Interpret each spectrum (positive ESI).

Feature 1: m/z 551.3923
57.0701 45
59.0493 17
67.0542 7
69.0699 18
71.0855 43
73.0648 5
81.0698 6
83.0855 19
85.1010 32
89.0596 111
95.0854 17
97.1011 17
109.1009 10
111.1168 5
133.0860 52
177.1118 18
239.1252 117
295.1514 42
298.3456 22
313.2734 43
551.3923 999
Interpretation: Best ion formula, uncertain: C30H56NaO7+. Retention time: 535 s.
Peak formulas, by exact mass: m/z 57.0701 C4H9+ | m/z 59.0493 C3H7O+ | m/z 67.0542 C5H7+ | m/z 69.0699 C5H9+ | m/z 71.0855 C5H11+ | m/z 73.0648 C4H9O+ | m/z 81.0698 C6H9+ | m/z 83.0855 C6H11+ | m/z 85.1010 C6H13+ | m/z 95.0854 C7H11+ | m/z 97.1011 C7H13+ | m/z 109.1009 C8H13+ | m/z 111.1168 C8H15+ | m/z 239.1252 C11H20NaO4+ | m/z 295.1514 C14H24NaO5+ | m/z 313.2734 C19H37O3+ | m/z 551.3923 precursor

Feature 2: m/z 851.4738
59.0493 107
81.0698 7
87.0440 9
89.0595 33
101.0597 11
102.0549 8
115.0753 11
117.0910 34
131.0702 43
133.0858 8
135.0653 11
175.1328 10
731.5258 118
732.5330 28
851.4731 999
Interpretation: By mass alone: 135.0653 C5H11O4+, 133.0858 C6H13O3+, 131.0702 C6H11O3+, 117.0910 C6H13O2+, 115.0753 C6H11O2+, 102.0549 C4H8NO2+, 101.0597 C5H9O2+, 89.0595 C4H9O2+, 87.0440 C4H7O2+, 81.0698 C6H9+, 59.0493 C3H7O+. Often a marker: 89.0595 (polyethylene glycol unit); isomers are possible. Formula: undetermined. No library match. Retention time: 539 s.

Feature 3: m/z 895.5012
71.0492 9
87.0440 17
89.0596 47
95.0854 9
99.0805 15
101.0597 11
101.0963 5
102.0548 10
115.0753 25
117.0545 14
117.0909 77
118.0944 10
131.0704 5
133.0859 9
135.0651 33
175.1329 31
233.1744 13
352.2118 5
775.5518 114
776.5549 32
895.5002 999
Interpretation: By mass alone: 135.0651 C5H11O4+, 133.0859 C6H13O3+, 117.0909 C6H13O2+, 117.0545 C5H9O3+, 115.0753 C6H11O2+, 102.0548 C4H8NO2+, 101.0597 C5H9O2+, 99.0805 C6H11O+, 95.0854 C7H11+, 89.0596 C4H9O2+, 87.0440 C4H7O2+, 71.0492 C4H7O+. Often a marker: 89.0596 (polyethylene glycol unit); isomers are possible. Formula: undetermined. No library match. Retention time: 540 s.

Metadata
Source given for the study: built environment
Mass spectrometer: Q Exactive
Study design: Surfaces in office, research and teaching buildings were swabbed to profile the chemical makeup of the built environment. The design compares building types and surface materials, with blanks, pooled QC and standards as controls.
Extract: 50% ethanol
Material: leather surface swab
Setting: research building
Surface location: couch_Rarmrest
Method: C18 positive ESI Q Exactive Plus
Title: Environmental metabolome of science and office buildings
